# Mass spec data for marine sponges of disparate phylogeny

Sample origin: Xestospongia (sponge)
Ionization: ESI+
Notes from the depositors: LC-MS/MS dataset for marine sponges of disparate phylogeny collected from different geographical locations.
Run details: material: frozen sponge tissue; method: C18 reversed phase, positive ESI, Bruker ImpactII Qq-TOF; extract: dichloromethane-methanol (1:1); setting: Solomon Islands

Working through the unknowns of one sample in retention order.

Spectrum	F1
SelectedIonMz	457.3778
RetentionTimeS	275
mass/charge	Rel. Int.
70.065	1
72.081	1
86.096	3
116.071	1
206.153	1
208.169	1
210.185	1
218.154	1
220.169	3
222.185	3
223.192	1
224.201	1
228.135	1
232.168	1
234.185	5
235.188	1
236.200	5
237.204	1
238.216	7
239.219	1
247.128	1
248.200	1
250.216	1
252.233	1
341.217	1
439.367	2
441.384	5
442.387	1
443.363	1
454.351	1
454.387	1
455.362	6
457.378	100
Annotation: Tentative composition C29H49N2O2+. Estimated probability 0.72.
Peak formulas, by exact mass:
- 70.065 C4H8N+
- 72.081 C4H10N+
- 86.096 C5H12N+
- 116.071 C5H10NO2+
- 206.153 C13H20NO+
- 208.169 C13H22NO+
- 210.185 C13H24NO+
- 218.154 C14H20NO+
- 220.169 C14H22NO+
- 222.185 C14H24NO+
- 224.201 C14H26NO+
- 232.168 C15H22NO+
- 234.185 C15H24NO+
- 236.200 C15H26NO+
- 238.216 C15H28NO+
- 248.200 C16H26NO+
- 250.216 C16H28NO+
- 252.233 C16H30NO+
- 439.367 C29H47N2O+ (loss of H2O)
- 443.363 C28H47N2O2+ (loss of CH2)
- 457.378 C29H49N2O2+ precursor

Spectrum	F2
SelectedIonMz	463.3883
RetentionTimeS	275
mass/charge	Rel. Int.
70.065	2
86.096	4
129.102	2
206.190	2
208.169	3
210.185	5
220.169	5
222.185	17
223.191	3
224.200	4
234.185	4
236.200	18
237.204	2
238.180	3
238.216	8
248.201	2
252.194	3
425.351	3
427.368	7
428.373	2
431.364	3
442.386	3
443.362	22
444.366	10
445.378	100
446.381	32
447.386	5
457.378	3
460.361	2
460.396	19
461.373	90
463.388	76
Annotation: C28H51N2O3+; most likely C28H50N2O3 as [M+H]+. No structure assigned.

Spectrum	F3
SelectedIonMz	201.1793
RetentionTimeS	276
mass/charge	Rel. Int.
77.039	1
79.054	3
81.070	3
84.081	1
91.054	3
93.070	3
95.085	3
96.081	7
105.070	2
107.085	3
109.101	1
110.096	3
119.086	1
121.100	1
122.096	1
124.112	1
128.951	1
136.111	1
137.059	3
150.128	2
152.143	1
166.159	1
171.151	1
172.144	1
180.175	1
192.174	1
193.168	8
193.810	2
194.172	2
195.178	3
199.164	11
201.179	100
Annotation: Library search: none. No confident formula.

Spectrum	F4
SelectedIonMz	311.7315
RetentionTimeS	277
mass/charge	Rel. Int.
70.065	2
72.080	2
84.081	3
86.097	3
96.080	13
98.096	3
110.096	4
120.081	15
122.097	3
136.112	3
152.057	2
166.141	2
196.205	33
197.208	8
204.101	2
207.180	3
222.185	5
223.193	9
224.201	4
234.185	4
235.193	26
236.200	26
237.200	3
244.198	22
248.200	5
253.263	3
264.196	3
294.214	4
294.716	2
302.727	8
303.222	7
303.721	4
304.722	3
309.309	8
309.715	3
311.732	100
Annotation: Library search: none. No confident formula. By mass alone: 110.096 C7H12N+, 98.096 C6H12N+, 96.080 C6H10N+, 86.097 C5H12N+, 84.081 C5H10N+, 72.080 C4H10N+, 70.065 C4H8N+.

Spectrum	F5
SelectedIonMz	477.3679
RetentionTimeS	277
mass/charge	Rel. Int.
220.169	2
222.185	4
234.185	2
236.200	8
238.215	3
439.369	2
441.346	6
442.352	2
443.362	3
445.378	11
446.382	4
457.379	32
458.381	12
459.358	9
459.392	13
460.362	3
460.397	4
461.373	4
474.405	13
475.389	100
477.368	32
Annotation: C28H49N2O4+; most likely C28H48N2O4 as [M+H]+. No structure assigned. Much of the strong signal is not assigned to this ion.

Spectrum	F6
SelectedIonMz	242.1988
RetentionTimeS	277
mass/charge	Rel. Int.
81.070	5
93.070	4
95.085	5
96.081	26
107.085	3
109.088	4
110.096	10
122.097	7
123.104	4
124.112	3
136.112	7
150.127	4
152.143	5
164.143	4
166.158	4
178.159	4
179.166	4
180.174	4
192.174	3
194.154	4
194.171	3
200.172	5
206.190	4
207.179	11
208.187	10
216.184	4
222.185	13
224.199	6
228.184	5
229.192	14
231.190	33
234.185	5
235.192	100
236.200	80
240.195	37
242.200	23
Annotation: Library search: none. No confident formula.

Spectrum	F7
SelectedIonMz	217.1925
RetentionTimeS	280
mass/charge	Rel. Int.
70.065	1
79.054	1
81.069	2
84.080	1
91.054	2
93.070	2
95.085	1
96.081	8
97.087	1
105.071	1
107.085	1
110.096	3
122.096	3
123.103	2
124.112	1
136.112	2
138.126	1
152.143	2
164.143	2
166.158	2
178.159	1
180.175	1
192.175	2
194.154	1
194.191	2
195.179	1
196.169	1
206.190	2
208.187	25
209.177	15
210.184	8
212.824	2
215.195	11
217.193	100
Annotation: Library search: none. No confident formula. By mass alone: 95.085 C7H11+, 84.080 C5H10N+, 81.069 C6H9+, 70.065 C4H8N+.

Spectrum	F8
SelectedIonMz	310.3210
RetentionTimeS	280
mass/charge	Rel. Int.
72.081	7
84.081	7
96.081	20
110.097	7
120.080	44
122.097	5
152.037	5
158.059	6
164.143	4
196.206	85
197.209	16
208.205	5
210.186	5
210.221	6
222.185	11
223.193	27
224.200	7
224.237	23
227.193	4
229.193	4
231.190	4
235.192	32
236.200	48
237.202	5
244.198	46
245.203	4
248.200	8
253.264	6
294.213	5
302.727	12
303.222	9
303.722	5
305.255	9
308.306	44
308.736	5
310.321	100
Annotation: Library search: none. No confident formula. By mass alone: 110.097 C7H12N+, 96.081 C6H10N+, 84.081 C5H10N+, 72.081 C4H10N+.

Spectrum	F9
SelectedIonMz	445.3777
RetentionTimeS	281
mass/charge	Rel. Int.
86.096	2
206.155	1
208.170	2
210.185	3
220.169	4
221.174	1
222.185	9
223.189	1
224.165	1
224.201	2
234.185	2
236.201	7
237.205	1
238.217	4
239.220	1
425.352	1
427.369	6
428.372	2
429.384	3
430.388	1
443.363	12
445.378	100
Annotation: Ion formula C28H49N2O2+; adduct and structure open. Estimated probability 0.97.
Peak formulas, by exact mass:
- 86.096 C5H12N+
- 206.155 C13H20NO+
- 208.170 C13H22NO+
- 210.185 C13H24NO+
- 220.169 C14H22NO+
- 222.185 C14H24NO+
- 224.165 C13H22NO2+
- 224.201 C14H26NO+
- 234.185 C15H24NO+
- 236.201 C15H26NO+
- 238.217 C15H28NO+
- 427.369 C28H47N2O+ (loss of H2O)
- 445.378 C28H49N2O2+ precursor

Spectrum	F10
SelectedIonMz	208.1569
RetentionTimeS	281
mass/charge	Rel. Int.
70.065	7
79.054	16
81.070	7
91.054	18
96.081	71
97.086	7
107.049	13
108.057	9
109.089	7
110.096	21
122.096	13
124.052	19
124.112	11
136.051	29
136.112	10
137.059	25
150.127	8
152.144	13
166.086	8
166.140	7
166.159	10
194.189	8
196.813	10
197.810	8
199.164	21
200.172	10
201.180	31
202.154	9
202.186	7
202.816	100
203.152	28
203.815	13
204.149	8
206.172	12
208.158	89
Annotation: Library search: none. No confident formula. By mass alone: 166.159 C11H20N+, 152.144 C10H18N+, 150.127 C10H16N+, 136.112 C9H14N+.

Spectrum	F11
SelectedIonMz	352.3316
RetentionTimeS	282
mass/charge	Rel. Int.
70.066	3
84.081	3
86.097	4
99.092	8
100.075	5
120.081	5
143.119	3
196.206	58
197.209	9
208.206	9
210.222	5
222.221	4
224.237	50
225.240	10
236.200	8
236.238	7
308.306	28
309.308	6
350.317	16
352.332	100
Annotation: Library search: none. Ranked ion formulas (unconfirmed): C21H42N3O+ (score 0.65, explains 86%). Top candidate: [M+H]+ of C21H41N3O. Under C21H42N3O+: fragment formulas: 308.306 C19H38N3+, 236.238 C16H30N+, 236.200 C15H26NO+, 224.237 C15H30N+, 222.221 C15H28N+, 210.222 C14H28N+, 208.206 C14H26N+, 196.206 C13H26N+, 143.119 C7H15N2O+, 100.075 C5H10NO+, 99.092 C5H11N2+, 86.097 C5H12N+, 84.081 C5H10N+, 70.066 C4H8N+.

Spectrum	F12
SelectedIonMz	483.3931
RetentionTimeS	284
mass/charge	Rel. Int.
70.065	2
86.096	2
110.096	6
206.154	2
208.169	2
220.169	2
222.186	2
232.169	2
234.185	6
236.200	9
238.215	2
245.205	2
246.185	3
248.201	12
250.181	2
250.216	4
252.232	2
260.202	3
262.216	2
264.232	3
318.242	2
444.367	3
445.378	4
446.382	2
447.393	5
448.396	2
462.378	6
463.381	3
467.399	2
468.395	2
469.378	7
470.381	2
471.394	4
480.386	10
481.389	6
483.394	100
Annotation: Tentative composition C31H51N2O2+. Estimated probability 0.65.
Peak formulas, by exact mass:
- 70.065 C4H8N+
- 86.096 C5H12N+
- 110.096 C7H12N+
- 206.154 C13H20NO+
- 208.169 C13H22NO+
- 220.169 C14H22NO+
- 222.186 C14H24NO+
- 232.169 C15H22NO+
- 234.185 C15H24NO+
- 236.200 C15H26NO+
- 238.215 C15H28NO+
- 246.185 C16H24NO+
- 248.201 C16H26NO+
- 250.181 C15H24NO2+
- 250.216 C16H28NO+
- 252.232 C16H30NO+
- 260.202 C17H26NO+
- 262.216 C17H28NO+
- 264.232 C17H30NO+
- 318.242 C20H32NO2+
- 445.378 C28H49N2O2+ (loss of C3H2)
- 469.378 C30H49N2O2+ (loss of CH2)

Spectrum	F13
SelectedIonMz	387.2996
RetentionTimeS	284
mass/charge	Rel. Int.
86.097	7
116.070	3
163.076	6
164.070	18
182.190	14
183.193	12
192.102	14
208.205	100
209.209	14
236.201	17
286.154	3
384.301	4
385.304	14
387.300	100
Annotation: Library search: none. Ranked ion formulas (unconfirmed): C24H39N2O2+ (score 0.73, explains 69%). Top candidate: [M+H]+ of C24H38N2O2. Under C24H39N2O2+: main product ions: 236.201 C15H26NO+, 208.205 C14H26N+, 192.102 C11H14NO2+, 182.190 C12H24N+, 164.070 C9H10NO2+, 163.076 C10H11O2+, 86.097 C5H12N+.

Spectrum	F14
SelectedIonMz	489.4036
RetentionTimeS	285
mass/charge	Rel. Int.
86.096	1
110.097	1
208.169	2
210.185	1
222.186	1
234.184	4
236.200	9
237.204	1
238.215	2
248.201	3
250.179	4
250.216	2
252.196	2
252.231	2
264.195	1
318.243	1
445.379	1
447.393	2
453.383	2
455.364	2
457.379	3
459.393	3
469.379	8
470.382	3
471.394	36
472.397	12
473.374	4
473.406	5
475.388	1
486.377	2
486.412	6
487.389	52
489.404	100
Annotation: C30H53N2O3+; most likely C30H52N2O3 as [M+H]+. No structure assigned.

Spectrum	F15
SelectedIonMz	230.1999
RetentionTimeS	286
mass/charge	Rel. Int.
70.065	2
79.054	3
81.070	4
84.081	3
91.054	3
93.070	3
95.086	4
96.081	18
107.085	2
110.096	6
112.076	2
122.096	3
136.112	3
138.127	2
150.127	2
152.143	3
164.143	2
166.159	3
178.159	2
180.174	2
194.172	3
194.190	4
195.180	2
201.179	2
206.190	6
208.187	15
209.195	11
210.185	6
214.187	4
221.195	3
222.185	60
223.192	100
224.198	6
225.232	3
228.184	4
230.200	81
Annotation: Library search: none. No confident formula.

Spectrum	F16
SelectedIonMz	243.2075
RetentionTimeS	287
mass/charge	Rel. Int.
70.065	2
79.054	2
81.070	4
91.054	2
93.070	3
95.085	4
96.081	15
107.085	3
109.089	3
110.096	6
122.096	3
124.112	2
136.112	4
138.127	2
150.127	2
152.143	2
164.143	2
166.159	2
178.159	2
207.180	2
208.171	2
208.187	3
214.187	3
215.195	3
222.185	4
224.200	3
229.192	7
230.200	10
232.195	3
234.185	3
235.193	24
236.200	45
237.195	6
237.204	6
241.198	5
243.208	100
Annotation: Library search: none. No confident formula. By mass alone: 166.159 C11H20N+, 138.127 C9H16N+, 124.112 C8H14N+, 110.096 C7H12N+, 107.085 C8H11+, 96.081 C6H10N+, 95.085 C7H11+, 93.070 C7H9+, 81.070 C6H9+, 79.054 C6H7+.
